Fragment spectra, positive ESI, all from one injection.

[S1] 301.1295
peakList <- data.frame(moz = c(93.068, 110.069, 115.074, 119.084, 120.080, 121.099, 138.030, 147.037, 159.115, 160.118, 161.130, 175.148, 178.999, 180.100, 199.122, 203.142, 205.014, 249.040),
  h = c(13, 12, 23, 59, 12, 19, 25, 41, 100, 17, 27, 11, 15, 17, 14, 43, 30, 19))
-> No formula scored well. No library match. RT 185 s.

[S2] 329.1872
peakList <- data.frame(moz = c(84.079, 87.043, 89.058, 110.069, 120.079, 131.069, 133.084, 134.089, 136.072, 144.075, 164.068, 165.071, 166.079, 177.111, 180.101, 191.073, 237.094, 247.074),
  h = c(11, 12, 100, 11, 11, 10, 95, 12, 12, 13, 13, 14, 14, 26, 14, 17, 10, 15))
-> Small ions: 89.058 C4H9O2+, 87.043 C4H7O2+, 84.079 C5H10N+. Often a marker: 89.058 (polyethylene glycol unit); isomers are possible. No formula scored well. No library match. RT 190 s.

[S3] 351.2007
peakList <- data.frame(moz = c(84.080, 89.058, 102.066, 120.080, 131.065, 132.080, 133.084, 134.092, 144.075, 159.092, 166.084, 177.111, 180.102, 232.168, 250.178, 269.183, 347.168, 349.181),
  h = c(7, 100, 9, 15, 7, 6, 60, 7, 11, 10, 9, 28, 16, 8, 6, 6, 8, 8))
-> Small ions: 132.080 C9H10N+, 89.058 C4H9O2+, 84.080 C5H10N+. Often a marker: 89.058 (polyethylene glycol unit); isomers are possible. No formula scored well. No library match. RT 193 s.

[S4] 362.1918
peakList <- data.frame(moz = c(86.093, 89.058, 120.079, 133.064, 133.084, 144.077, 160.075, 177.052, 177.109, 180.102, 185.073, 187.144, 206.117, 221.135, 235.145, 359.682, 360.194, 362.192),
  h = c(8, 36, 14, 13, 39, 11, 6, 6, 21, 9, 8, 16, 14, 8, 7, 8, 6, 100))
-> Small ions: 89.058 C4H9O2+. Often a marker: 89.058 (polyethylene glycol unit); isomers are possible. No formula scored well. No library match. RT 194 s.

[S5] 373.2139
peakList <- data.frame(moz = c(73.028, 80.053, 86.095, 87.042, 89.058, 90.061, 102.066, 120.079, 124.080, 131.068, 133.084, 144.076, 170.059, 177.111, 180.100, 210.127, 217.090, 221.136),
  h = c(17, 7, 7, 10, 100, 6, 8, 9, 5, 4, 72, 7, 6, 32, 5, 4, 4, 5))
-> Reads as magnesium adduct ion (MgC17H35NO4S+). RT 195 s.

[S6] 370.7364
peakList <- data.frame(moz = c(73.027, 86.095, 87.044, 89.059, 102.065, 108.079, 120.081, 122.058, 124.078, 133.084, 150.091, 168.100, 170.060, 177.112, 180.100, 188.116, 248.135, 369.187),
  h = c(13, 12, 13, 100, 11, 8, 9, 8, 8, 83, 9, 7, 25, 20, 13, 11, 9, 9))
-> Small ions: 89.059 C4H9O2+, 87.044 C4H7O2+, 86.095 C5H12N+, 73.027 C3H5O2+. Often a marker: 89.059 (polyethylene glycol unit); isomers are possible. No formula scored well. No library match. RT 196 s.

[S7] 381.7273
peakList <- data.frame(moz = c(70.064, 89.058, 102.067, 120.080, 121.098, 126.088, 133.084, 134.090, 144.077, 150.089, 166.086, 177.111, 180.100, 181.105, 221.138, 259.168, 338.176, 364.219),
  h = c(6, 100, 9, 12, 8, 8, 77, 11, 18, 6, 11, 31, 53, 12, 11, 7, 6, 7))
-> Small ions: 120.080 C8H10N+, 89.058 C4H9O2+, 70.064 C4H8N+. Often a marker: 89.058 (polyethylene glycol unit); isomers are possible. No formula scored well. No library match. RT 197 s.

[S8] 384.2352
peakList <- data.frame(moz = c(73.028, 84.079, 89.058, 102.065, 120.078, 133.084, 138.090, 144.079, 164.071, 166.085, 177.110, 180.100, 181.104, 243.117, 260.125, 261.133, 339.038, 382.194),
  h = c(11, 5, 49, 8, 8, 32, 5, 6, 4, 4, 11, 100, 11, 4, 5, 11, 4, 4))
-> Small ions: 89.058 C4H9O2+, 84.079 C5H10N+, 73.028 C3H5O2+. Often a marker: 89.058 (polyethylene glycol unit); isomers are possible. No formula scored well. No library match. RT 199 s.

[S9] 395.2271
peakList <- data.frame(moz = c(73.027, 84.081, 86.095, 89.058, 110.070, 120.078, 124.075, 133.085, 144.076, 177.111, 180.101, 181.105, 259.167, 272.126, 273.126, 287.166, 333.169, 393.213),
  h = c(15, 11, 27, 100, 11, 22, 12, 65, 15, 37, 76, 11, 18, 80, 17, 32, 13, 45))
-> Small ions: 89.058 C4H9O2+, 86.095 C5H12N+, 84.081 C5H10N+, 73.027 C3H5O2+. Often a marker: 89.058 (polyethylene glycol unit), 86.095 (leucine or isoleucine immonium); isomers are possible. No formula scored well. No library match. RT 199 s.

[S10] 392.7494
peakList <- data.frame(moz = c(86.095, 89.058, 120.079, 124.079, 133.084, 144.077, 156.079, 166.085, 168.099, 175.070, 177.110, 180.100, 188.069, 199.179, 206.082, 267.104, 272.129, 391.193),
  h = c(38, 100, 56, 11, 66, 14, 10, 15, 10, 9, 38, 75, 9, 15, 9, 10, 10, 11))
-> Small ions: 89.058 C4H9O2+, 86.095 C5H12N+. Often a marker: 89.058 (polyethylene glycol unit), 86.095 (leucine or isoleucine immonium); isomers are possible. No formula scored well. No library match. RT 199 s.

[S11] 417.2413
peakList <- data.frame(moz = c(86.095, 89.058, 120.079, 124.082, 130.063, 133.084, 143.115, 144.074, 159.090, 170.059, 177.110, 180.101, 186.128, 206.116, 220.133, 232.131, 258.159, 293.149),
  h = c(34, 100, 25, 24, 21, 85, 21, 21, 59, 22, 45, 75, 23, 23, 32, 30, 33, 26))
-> Best ion formula, uncertain: C17H33N6O6+. The call may need more than this one scan. RT 202 s.
Peak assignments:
293.149: C15H21N2O4+
258.159: C15H20N3O+
232.131: C14H18NO2+
220.133: C13H18NO2+
206.116: C12H16NO2+
186.128: C13H16N+
180.101: C10H14NO2+
170.059: C11H8NO+
159.090: C10H11N2+
133.084: C6H13O3+
130.063: C9H8N+
120.079: C8H10N+
89.058: C4H9O2+
86.095: C5H12N+

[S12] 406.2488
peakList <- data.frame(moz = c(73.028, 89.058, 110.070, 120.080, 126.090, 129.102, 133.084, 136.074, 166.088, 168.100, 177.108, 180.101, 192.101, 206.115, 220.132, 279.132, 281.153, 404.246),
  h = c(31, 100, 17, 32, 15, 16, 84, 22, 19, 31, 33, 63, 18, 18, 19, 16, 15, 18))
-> Small ions: 129.102 C6H13N2O+, 89.058 C4H9O2+, 73.028 C3H5O2+. Often a marker: 89.058 (polyethylene glycol unit); isomers are possible. No formula scored well. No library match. RT 202 s.

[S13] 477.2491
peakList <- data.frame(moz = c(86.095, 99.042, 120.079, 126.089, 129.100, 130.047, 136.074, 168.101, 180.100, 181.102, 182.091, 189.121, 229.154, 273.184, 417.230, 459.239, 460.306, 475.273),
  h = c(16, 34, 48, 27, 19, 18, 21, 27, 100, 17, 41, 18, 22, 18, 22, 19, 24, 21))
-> Small ions: 86.095 C5H12N+. Often a marker: 86.095 (leucine or isoleucine immonium); isomers are possible. Tentative formulas, best first: C25H38N2O5P+ (score 0.25, explains 86%). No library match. RT 206 s.

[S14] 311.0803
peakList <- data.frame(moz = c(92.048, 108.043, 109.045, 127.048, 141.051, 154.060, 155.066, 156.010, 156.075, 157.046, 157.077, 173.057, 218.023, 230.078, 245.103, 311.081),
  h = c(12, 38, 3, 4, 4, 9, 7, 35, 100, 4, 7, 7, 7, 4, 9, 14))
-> Likely Sulfadimethoxine, COc1cc(NS(=O)(=O)c2ccc(N)cc2)nc(OC)n1 (C12H14N4O4S, [M+H]+). RT 211 s.
Chance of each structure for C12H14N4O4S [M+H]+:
79% Sulfadimethoxine, COc1cc(NS(=O)(=O)c2ccc(N)cc2)nc(OC)n1
9% sulphamoprine, COc1cc(OC)nc(NS(=O)(=O)c2ccc(N)cc2)n1
5% Sulfadoxine, COc1ncnc(NS(=O)(=O)c2ccc(N)cc2)c1OC
7% none of these
Peak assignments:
311.081: C12H15N4O4S+ precursor
245.103: C12H13N4O2+ loss of H2O2S
156.075: C6H10N3O2+ (*Nc1cc(OC)nc(OC)n1)
156.010: C6H6NO2S+ (*S(=O)(=O)c1ccc(N)cc1)
154.060: C6H8N3O2+ (*Nc1cc(OC)nc(OC)n1)
108.043: C6H6NO+
92.048: C6H6N+ (*c1ccc(N)cc1)

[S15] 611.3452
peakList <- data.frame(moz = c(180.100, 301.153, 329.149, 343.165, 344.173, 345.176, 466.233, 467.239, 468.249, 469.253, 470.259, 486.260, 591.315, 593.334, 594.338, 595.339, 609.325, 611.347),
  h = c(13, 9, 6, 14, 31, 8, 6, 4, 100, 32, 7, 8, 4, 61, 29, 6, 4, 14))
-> Best ion formula, uncertain: C33H47N4O7+. Another ion of the same compound would help confirm this. RT 213 s.
Peak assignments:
344.173: C22H22N3O+
180.100: C10H14NO2+

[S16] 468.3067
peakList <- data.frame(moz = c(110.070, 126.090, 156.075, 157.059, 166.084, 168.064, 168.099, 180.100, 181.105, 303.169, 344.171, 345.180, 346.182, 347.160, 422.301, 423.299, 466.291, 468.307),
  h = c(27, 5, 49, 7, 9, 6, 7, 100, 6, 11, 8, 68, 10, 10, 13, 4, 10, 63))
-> Best ion formula, uncertain: C24H42N3O6+. RT 216 s.
Peak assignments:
468.307: C24H42N3O6+ precursor
422.301: C23H40N3O4+ loss of CH2O2
180.100: C10H14NO2+
168.099: C9H14NO2+
168.064: C8H10NO3+
166.084: C9H12NO2+
157.059: C6H9N2O3+
156.075: C6H10N3O2+
126.090: C7H12NO+
110.070: C5H8N3+

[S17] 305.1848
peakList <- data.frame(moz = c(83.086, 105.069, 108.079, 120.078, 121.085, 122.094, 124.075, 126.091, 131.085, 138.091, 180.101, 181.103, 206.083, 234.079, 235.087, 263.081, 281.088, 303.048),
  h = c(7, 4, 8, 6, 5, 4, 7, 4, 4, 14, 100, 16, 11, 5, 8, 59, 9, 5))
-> The ion is C17H25N2O3+. A better scan would help confirm this. RT 217 s.
Peak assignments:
180.101: C10H14NO2+
138.091: C8H12NO+
124.075: C7H10NO+
121.085: C5H13O3+
120.078: C8H10N+
108.079: C7H10N+
105.069: C8H9+
83.086: C6H11+

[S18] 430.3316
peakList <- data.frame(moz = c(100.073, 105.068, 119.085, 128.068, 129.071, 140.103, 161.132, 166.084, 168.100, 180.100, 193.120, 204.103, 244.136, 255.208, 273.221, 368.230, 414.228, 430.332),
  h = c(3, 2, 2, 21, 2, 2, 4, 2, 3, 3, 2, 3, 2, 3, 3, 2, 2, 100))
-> Best ion formula, uncertain: C27H44NO3+. RT 220 s.
Peak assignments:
430.332: C27H44NO3+ precursor
273.221: C19H29O+
255.208: C19H27+
193.120: C12H17O2+
180.100: C10H14NO2+
168.100: C9H14NO2+
166.084: C9H12NO2+
161.132: C12H17+
128.068: C6H10NO2+
119.085: C9H11+
105.068: C8H9+
100.073: C5H10NO+

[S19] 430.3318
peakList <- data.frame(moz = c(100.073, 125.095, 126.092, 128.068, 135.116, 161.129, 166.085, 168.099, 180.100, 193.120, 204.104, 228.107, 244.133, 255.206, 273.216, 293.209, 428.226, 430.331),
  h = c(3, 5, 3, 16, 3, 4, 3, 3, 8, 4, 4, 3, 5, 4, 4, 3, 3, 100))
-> Best ion formula, uncertain: C27H44NO3+. RT 221 s.
Peak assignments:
430.331: C27H44NO3+ precursor
293.209: C18H29O3+
273.216: C19H29O+
255.206: C19H27+
244.133: C15H18NO2+
193.120: C12H17O2+
180.100: C10H14NO2+
168.099: C9H14NO2+
166.085: C9H12NO2+
135.116: C10H15+
128.068: C6H10NO2+
126.092: C7H12NO+
125.095: C8H13O+

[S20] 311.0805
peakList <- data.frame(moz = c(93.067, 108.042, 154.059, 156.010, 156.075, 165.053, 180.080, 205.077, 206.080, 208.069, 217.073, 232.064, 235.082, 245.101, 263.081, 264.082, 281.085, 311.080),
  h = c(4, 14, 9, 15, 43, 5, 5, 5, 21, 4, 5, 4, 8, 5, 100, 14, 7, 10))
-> The ion is C12H15N4O4S+. RT 221 s.

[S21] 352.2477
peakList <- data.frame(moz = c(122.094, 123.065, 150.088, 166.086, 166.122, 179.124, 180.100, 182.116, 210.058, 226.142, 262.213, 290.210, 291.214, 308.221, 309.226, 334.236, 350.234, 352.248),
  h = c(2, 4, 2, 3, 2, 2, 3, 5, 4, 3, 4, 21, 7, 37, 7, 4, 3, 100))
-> Ion C20H34NO4+, likely [M+H]+ of C20H33NO4; structure open. RT 222 s.
Peak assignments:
352.248: C20H34NO4+ precursor
334.236: C20H32NO3+ loss of H2O
308.221: C18H30NO3+ loss of C2H4O
290.210: C18H28NO2+ loss of C2H6O2
262.213: C17H28NO+ loss of C3H6O3
226.142: C12H20NO3+
182.116: C10H16NO2+
180.100: C10H14NO2+
166.122: C10H16NO+
123.065: C4H11O4+
122.094: C8H12N+

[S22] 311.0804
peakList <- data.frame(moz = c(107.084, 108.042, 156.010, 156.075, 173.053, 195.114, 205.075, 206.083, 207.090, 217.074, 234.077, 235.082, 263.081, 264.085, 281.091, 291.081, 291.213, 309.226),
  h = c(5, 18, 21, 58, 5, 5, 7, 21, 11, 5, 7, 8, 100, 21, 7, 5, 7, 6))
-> The ion is C12H15N4O4S+. RT 223 s.

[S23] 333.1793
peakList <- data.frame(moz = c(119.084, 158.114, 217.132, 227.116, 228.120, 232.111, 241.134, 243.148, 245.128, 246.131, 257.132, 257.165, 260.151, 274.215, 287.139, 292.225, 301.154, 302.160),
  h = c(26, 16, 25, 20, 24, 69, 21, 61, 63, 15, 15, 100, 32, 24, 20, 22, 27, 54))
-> Ion C18H25N2O4+, likely [M+H]+ of C18H24N2O4; structure open. A better scan would help confirm this. RT 225 s.
Peak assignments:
301.154: C17H21N2O3+ loss of CH4O
287.139: C16H19N2O3+ loss of C2H6O
257.165: C16H21N2O+ loss of C2H4O3
245.128: C14H17N2O2+ loss of C4H8O2
243.148: C15H19N2O+ loss of C3H6O3
232.111: C17H14N+
228.120: C11H18NO4+
227.116: C14H15N2O+
217.132: C13H17N2O+
158.114: C8H16NO2+
119.084: C9H11+

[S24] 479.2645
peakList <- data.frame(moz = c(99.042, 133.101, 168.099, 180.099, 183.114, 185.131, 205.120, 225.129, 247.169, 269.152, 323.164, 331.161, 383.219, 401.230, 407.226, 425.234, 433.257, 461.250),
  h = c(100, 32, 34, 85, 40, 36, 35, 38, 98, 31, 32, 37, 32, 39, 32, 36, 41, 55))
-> Ion C26H39O8+, likely [M+H]+ of C26H38O8; structure open. RT 226 s.
Chance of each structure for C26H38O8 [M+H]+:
18% C=C1CC2C(C)(CCC(=O)O)C(C(C)(C)O)CCC2(C)C2C(=O)OC(C)(C(=O)OC)C(=O)C12C
4% C=C1CC2C(C)(CCC(=O)O)C(C(C)(C)O)CCC2(C)C2(C(=O)OC)C(=O)C(C)(O)C(=O)C12C
78% none of these
Peak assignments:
461.250: C26H37O7+ loss of H2O
433.257: C25H37O6+ loss of CH2O2
401.230: C24H33O5+ loss of C2H6O3
383.219: C24H31O4+ loss of C2H8O4
323.164: C14H27O8+
269.152: C18H21O2+
247.169: C16H23O2+
205.120: C13H17O2+
185.131: C14H17+
183.114: C14H15+
133.101: C10H13+
99.042: C5H7O2+

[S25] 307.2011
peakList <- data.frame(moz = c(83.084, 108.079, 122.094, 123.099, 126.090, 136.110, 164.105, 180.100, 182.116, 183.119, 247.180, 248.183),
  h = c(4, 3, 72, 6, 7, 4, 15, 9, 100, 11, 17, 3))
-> Best ion formula, uncertain: C17H27N2O3+. RT 230 s.
Peak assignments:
247.180: C15H23N2O+ loss of C2H4O2
182.116: C10H16NO2+
180.100: C10H14NO2+
164.105: C10H14NO+
126.090: C7H12NO+
122.094: C8H12N+
83.084: C6H11+

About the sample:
Species: Homo sapiens
Mass spectrometer: maXis
Study design: NIST research grade test materials of homogenized human fecal material from vegan and omnivore donors, in lyophilized and aqueous forms, were analysed by LC-MS in positive mode. Each sample was run in triplicate injections alongside blanks and pooled QC mixes.
Preparation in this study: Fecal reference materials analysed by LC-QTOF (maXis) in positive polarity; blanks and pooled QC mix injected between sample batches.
Material: homogenized human fecal material
Method: positive polarity, maXis Q-TOF
Data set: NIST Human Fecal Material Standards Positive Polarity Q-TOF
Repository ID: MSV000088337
